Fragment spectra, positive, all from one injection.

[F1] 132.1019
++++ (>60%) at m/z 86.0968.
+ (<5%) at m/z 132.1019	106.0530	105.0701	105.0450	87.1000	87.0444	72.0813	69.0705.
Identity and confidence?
Losses from the precursor: CH2O2 to 86.0968. Assigned ions: 86.0968 C5H12N+, 69.0705 C5H9+. [M+H]+ of C6H13NO2; a weak lead is Leucine, CC(C)CC(N)C(=O)O or something close to it. Class: Carboxylic acids and derivatives. Confidence 0.52. Observed at 10.1 min.
Ranked candidates for C6H13NO2 [M+H]+: Leucine, CC(C)CC(N)C(=O)O, p=52%; Isoleucine, CCC(C)C(N)C(=O)O, p=5%; not listed, p=43%

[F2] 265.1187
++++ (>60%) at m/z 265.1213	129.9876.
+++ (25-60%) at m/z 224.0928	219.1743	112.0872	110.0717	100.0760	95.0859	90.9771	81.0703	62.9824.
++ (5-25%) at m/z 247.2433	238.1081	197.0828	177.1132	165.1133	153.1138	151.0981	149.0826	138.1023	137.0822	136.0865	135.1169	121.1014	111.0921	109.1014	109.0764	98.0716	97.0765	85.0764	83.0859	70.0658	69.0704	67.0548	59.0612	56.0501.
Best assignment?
Losses from the precursor: HCN to 238.1081. Low-mass fragments fit 111.0921 C6H11N2+, 109.0764 C6H9N2+, 100.0760 C5H10NO+, 97.0765 C5H9N2+, 95.0859 C7H11+, 83.0859 C6H11+, 81.0703 C6H9+, 59.0612 C2H7N2+. Formula: undetermined. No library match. Observed at 11.1 min.

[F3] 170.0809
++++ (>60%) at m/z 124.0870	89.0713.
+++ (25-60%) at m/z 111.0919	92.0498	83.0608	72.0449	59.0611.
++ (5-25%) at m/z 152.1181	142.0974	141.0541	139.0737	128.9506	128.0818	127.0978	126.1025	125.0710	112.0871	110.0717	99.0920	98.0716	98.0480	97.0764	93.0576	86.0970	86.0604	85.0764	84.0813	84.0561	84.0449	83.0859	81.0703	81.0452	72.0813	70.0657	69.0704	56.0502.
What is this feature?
Fragment formulas: 141.0541 C7H9O3+, 92.0498 C6H6N+, 84.0449 C4H6NO+, 83.0859 C6H11+, 72.0449 C3H6NO+, 56.0502 C3H6N+. Best ion formula, uncertain: C8H12NO3+. Observed at 11.4 min.

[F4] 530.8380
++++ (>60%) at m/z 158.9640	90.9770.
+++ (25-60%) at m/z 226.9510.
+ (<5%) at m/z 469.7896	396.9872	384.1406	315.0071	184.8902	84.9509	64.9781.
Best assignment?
Reads as salt cluster ion (C5H9O12Cl2Na7K+). Confidence 0.85. Observed at 12.0 min.

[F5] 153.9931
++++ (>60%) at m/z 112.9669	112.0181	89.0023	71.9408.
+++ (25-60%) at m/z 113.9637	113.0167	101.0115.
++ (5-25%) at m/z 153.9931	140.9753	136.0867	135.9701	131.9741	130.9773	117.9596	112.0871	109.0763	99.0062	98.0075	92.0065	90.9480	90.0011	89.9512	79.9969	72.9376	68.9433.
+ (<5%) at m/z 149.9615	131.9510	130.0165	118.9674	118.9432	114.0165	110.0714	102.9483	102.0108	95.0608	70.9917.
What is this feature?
Formula: undetermined. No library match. Observed at 12.1 min.

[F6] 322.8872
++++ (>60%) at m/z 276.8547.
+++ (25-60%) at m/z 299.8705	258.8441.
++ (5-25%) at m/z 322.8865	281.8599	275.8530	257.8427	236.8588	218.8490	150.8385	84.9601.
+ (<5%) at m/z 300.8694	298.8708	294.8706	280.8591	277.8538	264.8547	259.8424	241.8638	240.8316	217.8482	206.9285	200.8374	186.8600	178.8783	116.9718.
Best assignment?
Likely inorganic or metal-containing ion. Confidence 0.80. Observed at 12.2 min.

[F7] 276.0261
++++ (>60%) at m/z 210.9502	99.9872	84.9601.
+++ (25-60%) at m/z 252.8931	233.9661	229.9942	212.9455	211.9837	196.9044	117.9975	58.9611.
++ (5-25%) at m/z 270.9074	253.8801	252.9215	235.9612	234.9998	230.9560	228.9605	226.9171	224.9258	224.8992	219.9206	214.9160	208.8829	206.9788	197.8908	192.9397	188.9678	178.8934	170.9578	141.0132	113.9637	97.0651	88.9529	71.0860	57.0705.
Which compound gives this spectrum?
Likely inorganic or metal-containing ion. Confidence 0.65. Observed at 12.2 min.

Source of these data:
MS platform: Q Exactive
Study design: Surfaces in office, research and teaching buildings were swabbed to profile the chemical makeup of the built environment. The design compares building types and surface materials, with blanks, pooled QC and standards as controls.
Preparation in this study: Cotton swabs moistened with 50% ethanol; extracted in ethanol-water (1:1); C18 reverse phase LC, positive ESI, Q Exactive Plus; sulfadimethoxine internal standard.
Method: C18 positive ESI Q Exactive Plus
Run type: standard
Dataset: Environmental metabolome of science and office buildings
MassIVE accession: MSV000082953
